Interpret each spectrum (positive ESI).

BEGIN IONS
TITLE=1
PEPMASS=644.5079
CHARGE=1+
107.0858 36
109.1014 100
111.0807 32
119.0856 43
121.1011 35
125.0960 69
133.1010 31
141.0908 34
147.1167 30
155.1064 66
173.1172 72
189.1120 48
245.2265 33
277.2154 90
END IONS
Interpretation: Fragments with one fitting formula: 173.1172 C9H17O3+, 147.1167 C11H15+, 133.1010 C10H13+, 125.0960 C8H13O+, 119.0856 C9H11+, 111.0807 C7H11O+, 109.1014 C8H13+, 107.0858 C8H11+. Elutes at 415 s.

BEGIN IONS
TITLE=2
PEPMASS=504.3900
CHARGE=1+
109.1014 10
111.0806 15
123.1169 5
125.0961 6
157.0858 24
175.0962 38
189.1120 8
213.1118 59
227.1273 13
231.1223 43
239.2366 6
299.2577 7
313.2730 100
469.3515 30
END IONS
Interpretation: Fragments with one fitting formula: 125.0961 C8H13O+, 123.1169 C9H15+, 111.0806 C7H11O+, 109.1014 C8H13+. Elutes at 415 s.

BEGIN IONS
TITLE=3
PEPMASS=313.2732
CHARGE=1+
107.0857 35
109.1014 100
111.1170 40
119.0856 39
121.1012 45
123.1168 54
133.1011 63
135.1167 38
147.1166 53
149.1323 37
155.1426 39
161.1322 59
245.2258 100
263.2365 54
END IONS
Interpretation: Fragments with one fitting formula: 123.1168 C9H15+, 111.1170 C8H15+, 109.1014 C8H13+, 107.0857 C8H11+. Elutes at 416 s.

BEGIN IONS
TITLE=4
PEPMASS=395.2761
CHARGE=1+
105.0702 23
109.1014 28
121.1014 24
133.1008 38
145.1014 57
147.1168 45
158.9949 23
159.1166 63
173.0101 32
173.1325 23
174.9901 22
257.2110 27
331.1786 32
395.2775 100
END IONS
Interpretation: Fragments with one fitting formula: 173.1325 C13H17+, 159.1166 C12H15+, 147.1168 C11H15+, 145.1014 C11H13+, 133.1008 C10H13+, 109.1014 C8H13+, 105.0702 C8H9+. Elutes at 417 s.

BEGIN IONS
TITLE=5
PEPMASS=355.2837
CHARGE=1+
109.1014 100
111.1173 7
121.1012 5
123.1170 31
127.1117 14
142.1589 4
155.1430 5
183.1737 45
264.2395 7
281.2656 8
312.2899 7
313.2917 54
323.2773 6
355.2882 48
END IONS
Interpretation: Fragments with one fitting formula: 155.1430 C10H19O+, 127.1117 C8H15O+, 123.1170 C9H15+, 111.1173 C8H15+, 109.1014 C8H13+. Elutes at 417 s.

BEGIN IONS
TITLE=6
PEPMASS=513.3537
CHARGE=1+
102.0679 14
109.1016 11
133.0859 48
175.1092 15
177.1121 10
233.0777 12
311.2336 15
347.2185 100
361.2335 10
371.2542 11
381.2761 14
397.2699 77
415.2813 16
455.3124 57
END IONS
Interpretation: Fragments with one fitting formula: 133.0859 C6H13O3+, 109.1016 C8H13+. Often a marker: 133.0859 (polyethylene glycol unit); isomers are possible. Elutes at 419 s.

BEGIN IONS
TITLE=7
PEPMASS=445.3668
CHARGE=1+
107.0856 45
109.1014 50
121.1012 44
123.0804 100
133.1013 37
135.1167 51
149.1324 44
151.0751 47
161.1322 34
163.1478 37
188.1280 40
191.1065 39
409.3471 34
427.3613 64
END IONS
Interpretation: Fragments with one fitting formula: 163.1478 C12H19+, 161.1322 C12H17+, 149.1324 C11H17+, 135.1167 C10H15+, 133.1013 C10H13+, 123.0804 C8H11O+, 109.1014 C8H13+, 107.0856 C8H11+. Elutes at 420 s.

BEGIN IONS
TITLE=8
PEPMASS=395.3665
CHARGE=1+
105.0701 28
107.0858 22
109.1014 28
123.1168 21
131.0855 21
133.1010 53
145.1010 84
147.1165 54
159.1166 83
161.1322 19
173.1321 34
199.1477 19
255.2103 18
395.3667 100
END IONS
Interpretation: Fragments with one fitting formula: 173.1321 C13H17+, 161.1322 C12H17+, 159.1166 C12H15+, 147.1165 C11H15+, 145.1010 C11H13+, 133.1010 C10H13+, 131.0855 C10H11+, 123.1168 C9H15+, 109.1014 C8H13+, 107.0858 C8H11+, 105.0701 C8H9+. Elutes at 420 s.

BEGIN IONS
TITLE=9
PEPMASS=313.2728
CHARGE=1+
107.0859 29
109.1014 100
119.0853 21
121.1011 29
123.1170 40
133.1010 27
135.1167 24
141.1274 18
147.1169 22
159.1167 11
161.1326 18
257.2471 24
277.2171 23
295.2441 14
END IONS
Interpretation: Fragments with one fitting formula: 141.1274 C9H17O+, 123.1170 C9H15+, 109.1014 C8H13+, 107.0859 C8H11+. Elutes at 423 s.

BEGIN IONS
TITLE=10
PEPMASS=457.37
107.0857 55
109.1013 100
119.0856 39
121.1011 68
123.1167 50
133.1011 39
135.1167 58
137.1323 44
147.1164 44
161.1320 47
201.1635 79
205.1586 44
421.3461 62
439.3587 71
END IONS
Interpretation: Fragments with one fitting formula: 161.1320 C12H17+, 147.1164 C11H15+, 137.1323 C10H17+, 135.1167 C10H15+, 133.1011 C10H13+, 123.1167 C9H15+, 119.0856 C9H11+, 109.1013 C8H13+, 107.0857 C8H11+. Elutes at 423 s.

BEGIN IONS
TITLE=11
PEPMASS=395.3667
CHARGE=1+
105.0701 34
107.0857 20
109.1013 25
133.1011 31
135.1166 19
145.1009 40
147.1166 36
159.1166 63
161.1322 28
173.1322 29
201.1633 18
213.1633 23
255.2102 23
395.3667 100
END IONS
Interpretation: Fragments with one fitting formula: 173.1322 C13H17+, 161.1322 C12H17+, 159.1166 C12H15+, 147.1166 C11H15+, 145.1009 C11H13+, 135.1166 C10H15+, 133.1011 C10H13+, 109.1013 C8H13+, 107.0857 C8H11+, 105.0701 C8H9+. Elutes at 426 s.

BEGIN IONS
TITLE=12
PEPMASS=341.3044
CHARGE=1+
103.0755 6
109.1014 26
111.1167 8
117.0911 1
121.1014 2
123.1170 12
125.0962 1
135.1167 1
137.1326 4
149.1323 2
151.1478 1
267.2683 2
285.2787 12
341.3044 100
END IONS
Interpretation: Fragments with one fitting formula: 151.1478 C11H19+, 137.1326 C10H17+, 135.1167 C10H15+, 123.1170 C9H15+, 111.1167 C8H15+, 109.1014 C8H13+, 103.0755 C5H11O2+. Elutes at 427 s.

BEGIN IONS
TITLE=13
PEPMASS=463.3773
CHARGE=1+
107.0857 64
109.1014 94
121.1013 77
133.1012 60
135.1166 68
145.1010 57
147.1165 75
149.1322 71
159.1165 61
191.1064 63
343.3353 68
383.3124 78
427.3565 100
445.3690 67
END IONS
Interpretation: Fragments with one fitting formula: 159.1165 C12H15+, 149.1322 C11H17+, 147.1165 C11H15+, 145.1010 C11H13+, 135.1166 C10H15+, 133.1012 C10H13+, 109.1014 C8H13+, 107.0857 C8H11+. Elutes at 427 s.

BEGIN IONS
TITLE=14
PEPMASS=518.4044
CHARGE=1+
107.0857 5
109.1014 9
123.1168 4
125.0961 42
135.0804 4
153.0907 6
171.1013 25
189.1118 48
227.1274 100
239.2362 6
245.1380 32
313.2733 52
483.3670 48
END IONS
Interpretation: Fragments with one fitting formula: 125.0961 C8H13O+, 109.1014 C8H13+. Elutes at 430 s.

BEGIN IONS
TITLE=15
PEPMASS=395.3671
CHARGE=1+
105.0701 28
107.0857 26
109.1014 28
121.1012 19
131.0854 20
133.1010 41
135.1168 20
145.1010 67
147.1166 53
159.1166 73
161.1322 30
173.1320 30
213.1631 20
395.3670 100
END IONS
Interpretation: Fragments with one fitting formula: 173.1320 C13H17+, 161.1322 C12H17+, 159.1166 C12H15+, 147.1166 C11H15+, 145.1010 C11H13+, 135.1168 C10H15+, 133.1010 C10H13+, 131.0854 C10H11+, 109.1014 C8H13+, 107.0857 C8H11+, 105.0701 C8H9+. Elutes at 432 s.

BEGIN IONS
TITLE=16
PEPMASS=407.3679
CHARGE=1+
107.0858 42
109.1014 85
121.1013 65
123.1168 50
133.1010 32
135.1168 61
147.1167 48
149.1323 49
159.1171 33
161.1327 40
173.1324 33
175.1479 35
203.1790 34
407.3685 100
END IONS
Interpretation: Fragments with one fitting formula: 173.1324 C13H17+, 161.1327 C12H17+, 159.1171 C12H15+, 149.1323 C11H17+, 147.1167 C11H15+, 135.1168 C10H15+, 133.1010 C10H13+, 123.1168 C9H15+, 109.1014 C8H13+, 107.0858 C8H11+. Elutes at 436 s.

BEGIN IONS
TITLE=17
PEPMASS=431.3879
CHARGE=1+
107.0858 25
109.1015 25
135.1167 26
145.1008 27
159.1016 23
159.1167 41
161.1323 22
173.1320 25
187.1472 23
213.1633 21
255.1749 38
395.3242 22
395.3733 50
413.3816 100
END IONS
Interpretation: Fragments with one fitting formula: 173.1320 C13H17+, 161.1323 C12H17+, 159.1167 C12H15+, 159.1016 C8H15O3+, 145.1008 C11H13+, 135.1167 C10H15+, 109.1015 C8H13+, 107.0858 C8H11+. Elutes at 440 s.

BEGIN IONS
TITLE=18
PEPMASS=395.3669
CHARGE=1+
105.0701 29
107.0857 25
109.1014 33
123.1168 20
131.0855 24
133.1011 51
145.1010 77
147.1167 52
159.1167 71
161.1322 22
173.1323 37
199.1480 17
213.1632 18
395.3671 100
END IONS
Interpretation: Fragments with one fitting formula: 173.1323 C13H17+, 161.1322 C12H17+, 159.1167 C12H15+, 147.1167 C11H15+, 145.1010 C11H13+, 133.1011 C10H13+, 131.0855 C10H11+, 123.1168 C9H15+, 109.1014 C8H13+, 107.0857 C8H11+, 105.0701 C8H9+. Elutes at 445 s.

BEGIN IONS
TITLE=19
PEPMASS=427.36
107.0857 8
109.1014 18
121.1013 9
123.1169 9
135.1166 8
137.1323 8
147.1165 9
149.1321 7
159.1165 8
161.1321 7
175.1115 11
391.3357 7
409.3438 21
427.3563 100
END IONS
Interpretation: Fragments with one fitting formula: 161.1321 C12H17+, 159.1165 C12H15+, 149.1321 C11H17+, 147.1165 C11H15+, 137.1323 C10H17+, 135.1166 C10H15+, 123.1169 C9H15+, 109.1014 C8H13+, 107.0857 C8H11+. Elutes at 445 s.

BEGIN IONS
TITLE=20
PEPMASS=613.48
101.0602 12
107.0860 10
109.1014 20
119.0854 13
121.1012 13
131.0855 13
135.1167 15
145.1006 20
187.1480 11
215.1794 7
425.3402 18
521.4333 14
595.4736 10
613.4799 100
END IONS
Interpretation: Fragments with one fitting formula: 145.1006 C11H13+, 135.1167 C10H15+, 131.0855 C10H11+, 119.0854 C9H11+, 109.1014 C8H13+, 107.0860 C8H11+, 101.0602 C5H9O2+. Elutes at 445 s.

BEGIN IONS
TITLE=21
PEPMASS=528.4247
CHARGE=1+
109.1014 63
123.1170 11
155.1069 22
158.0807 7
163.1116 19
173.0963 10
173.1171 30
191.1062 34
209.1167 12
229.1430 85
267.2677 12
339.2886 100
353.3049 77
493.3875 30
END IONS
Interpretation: Fragments with one fitting formula: 155.1069 C9H15O2+, 123.1170 C9H15+, 109.1014 C8H13+. Elutes at 450 s.

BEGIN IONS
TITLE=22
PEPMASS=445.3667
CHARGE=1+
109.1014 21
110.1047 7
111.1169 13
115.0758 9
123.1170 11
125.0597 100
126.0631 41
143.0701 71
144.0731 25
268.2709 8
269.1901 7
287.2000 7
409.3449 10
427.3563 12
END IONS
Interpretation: Fragments with one fitting formula: 125.0597 C7H9O2+, 123.1170 C9H15+, 115.0758 C6H11O2+, 111.1169 C8H15+, 109.1014 C8H13+. Elutes at 451 s.

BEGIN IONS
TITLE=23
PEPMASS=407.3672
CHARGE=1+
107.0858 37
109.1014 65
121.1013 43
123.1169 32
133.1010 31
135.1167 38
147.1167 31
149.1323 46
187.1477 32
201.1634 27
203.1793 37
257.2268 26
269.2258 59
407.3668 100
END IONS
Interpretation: Fragments with one fitting formula: 149.1323 C11H17+, 147.1167 C11H15+, 135.1167 C10H15+, 133.1010 C10H13+, 123.1169 C9H15+, 109.1014 C8H13+, 107.0858 C8H11+. Elutes at 453 s.

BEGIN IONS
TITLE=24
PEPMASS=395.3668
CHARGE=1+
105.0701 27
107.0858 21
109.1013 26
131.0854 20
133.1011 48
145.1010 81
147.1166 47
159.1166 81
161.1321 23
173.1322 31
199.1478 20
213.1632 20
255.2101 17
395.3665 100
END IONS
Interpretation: Fragments with one fitting formula: 173.1322 C13H17+, 161.1321 C12H17+, 159.1166 C12H15+, 147.1166 C11H15+, 145.1010 C11H13+, 133.1011 C10H13+, 131.0854 C10H11+, 109.1013 C8H13+, 107.0858 C8H11+, 105.0701 C8H9+. Elutes at 455 s.

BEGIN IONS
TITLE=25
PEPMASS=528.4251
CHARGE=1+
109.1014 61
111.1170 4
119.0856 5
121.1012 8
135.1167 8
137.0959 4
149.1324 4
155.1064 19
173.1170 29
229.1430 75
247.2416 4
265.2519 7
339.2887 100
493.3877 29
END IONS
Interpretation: Fragments with one fitting formula: 135.1167 C10H15+, 119.0856 C9H11+, 109.1014 C8H13+. Elutes at 456 s.

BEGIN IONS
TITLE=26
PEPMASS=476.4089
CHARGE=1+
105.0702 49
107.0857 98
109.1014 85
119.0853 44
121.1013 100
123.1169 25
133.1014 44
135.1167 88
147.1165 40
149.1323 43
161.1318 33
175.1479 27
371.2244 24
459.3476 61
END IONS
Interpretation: Fragments with one fitting formula: 161.1318 C12H17+, 149.1323 C11H17+, 147.1165 C11H15+, 135.1167 C10H15+, 133.1014 C10H13+, 123.1169 C9H15+, 119.0853 C9H11+, 109.1014 C8H13+, 107.0857 C8H11+, 105.0702 C8H9+. Elutes at 458 s.

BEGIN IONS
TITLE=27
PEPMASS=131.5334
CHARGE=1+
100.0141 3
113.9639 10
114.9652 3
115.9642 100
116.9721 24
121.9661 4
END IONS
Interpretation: Reads as inorganic or metal-containing ion. (p = 0.80). Elutes at 459 s.

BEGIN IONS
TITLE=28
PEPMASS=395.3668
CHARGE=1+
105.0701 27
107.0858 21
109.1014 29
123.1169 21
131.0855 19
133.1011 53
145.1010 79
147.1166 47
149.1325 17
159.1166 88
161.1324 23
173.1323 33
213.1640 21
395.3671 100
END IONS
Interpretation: Fragments with one fitting formula: 173.1323 C13H17+, 161.1324 C12H17+, 159.1166 C12H15+, 149.1325 C11H17+, 147.1166 C11H15+, 145.1010 C11H13+, 133.1011 C10H13+, 131.0855 C10H11+, 123.1169 C9H15+, 109.1014 C8H13+, 107.0858 C8H11+, 105.0701 C8H9+. Elutes at 461 s.

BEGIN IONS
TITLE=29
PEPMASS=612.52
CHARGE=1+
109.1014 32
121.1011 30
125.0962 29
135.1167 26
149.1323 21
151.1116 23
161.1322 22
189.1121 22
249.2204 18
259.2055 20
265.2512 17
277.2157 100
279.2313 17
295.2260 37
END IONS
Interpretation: Fragments with one fitting formula: 161.1322 C12H17+, 149.1323 C11H17+, 135.1167 C10H15+, 125.0962 C8H13O+, 109.1014 C8H13+. Elutes at 462 s.

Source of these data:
Listed for the study as a whole: Homo sapiens, Felis catus
Mass spectrometer: qExactive
Method: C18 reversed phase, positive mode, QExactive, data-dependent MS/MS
Extract: 70% methanol swab extract
Project: Fermentation Festival Samples GNPS
